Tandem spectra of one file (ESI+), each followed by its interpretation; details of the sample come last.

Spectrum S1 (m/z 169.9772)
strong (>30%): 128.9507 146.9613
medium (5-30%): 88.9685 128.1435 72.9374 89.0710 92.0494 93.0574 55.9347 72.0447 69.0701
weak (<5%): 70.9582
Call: Likely inorganic or metal-containing ion. Elutes at 519 s.

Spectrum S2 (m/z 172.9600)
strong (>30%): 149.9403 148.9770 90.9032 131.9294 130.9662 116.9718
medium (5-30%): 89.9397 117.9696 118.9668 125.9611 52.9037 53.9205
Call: Likely inorganic or metal-containing ion. Elutes at 507 s.

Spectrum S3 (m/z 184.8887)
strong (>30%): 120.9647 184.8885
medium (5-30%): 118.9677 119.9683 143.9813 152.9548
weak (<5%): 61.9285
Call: Likely inorganic or metal-containing ion. Elutes at 531 s.

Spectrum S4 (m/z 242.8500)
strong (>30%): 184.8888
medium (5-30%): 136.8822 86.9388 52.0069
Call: Likely inorganic or metal-containing ion. Elutes at 517 s.

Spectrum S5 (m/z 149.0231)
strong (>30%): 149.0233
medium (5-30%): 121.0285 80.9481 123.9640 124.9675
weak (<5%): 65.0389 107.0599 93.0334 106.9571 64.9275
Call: Composition C8H5O3+; not identified further. Elutes at 514 s.

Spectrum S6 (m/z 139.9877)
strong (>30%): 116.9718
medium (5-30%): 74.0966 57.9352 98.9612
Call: Likely inorganic or metal-containing ion. A better scan would help confirm this. Elutes at 504 s.

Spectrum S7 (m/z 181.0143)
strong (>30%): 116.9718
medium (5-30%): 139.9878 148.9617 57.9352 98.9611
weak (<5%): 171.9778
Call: Likely inorganic or metal-containing ion. Elutes at 519 s.

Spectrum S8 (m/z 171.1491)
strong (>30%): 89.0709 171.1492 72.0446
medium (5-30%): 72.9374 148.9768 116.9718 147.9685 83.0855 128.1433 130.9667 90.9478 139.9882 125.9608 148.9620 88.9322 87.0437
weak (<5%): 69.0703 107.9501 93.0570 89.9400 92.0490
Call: Tentatively 3-Cyclohexyl-1,1-dimethylurea, CN(C)C(=O)NC1CCCCC1 (C9H18N2O, [M+H]+). Elutes at 532 s.
Peaks:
69.0703 = C5H9+ (C4H10N2O lost)
72.0446 = C3H6NO+ (C6H13N lost)
83.0855 = C6H11+ (C3H8N2O lost)
89.0709 = C3H9N2O+ (C6H10 lost)
92.0490 = C6H6N+ (C3H13NO lost)
128.1433 = C8H18N+ (HNCO lost)
171.1492 = precursor
Structure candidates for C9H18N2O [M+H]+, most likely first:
3-Cyclohexyl-1,1-dimethylurea, CN(C)C(=O)NC1CCCCC1, p=0.58
not listed, p=0.42

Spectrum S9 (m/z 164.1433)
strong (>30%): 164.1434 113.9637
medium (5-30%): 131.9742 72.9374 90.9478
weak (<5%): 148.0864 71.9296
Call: Likely inorganic or metal-containing ion. Elutes at 533 s.

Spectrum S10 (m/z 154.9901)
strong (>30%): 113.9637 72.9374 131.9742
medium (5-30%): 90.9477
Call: Likely inorganic or metal-containing ion. Elutes at 505 s.

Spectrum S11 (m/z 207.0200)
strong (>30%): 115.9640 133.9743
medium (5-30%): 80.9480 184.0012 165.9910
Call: Likely inorganic or metal-containing ion. A better scan would help confirm this. Elutes at 533 s.

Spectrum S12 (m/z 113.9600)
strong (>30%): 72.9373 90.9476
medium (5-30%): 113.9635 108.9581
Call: Likely inorganic or metal-containing ion. Elutes at 507 s.

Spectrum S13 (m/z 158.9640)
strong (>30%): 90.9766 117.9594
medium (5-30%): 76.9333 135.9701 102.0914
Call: Likely inorganic or metal-containing ion. Elutes at 506 s.

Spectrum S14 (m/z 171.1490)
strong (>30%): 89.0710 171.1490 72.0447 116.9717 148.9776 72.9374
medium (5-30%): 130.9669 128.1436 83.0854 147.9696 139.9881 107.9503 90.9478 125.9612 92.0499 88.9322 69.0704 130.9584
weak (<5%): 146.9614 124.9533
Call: Tentatively 3-Cyclohexyl-1,1-dimethylurea, CN(C)C(=O)NC1CCCCC1 (C9H18N2O, [M+H]+). Elutes at 501 s.
Peaks:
69.0704 = C5H9+ (C4H10N2O lost)
72.0447 = C3H6NO+ (C6H13N lost)
83.0854 = C6H11+ (C3H8N2O lost)
89.0710 = C3H9N2O+ (C6H10 lost)
92.0499 = C6H6N+ (C3H13NO lost)
128.1436 = C8H18N+ (HNCO lost)
171.1490 = precursor
Structure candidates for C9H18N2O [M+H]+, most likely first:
3-Cyclohexyl-1,1-dimethylurea, CN(C)C(=O)NC1CCCCC1, p=0.57
not listed, p=0.43

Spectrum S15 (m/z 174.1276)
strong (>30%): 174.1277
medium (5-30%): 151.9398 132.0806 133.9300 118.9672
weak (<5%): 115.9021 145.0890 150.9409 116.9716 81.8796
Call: Likely formula C12H15N ([M+H]+, ion C12H16N+). Elutes at 529 s.

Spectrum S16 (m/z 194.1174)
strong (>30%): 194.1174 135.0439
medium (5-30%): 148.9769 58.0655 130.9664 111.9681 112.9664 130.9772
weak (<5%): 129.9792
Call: Likely formula C11H16NO2 ([M]+, ion C11H16NO2+). Elutes at 517 s.
Peaks:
58.0655 = C3H8N+ (C8H8O2 lost)
135.0439 = C8H7O2+ (C3H9N lost)
194.1174 = precursor
Structure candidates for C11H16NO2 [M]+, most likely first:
(4-carboxyphenyl)methyl-trimethylazanium, C[N+](C)(C)Cc1ccc(C(=O)O)cc1, p=0.53
not listed, p=0.47

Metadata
Source: Rattus norvegicus
Mass spectrometer: Q Exactive
Study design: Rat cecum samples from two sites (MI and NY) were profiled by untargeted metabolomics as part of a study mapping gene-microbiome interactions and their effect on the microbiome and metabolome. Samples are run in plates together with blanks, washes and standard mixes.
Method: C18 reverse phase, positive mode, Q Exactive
Extract: 50% MeOH
Setting: site MI
Material: cecum
Title: CMI - SEED - Cecum Metabolomics
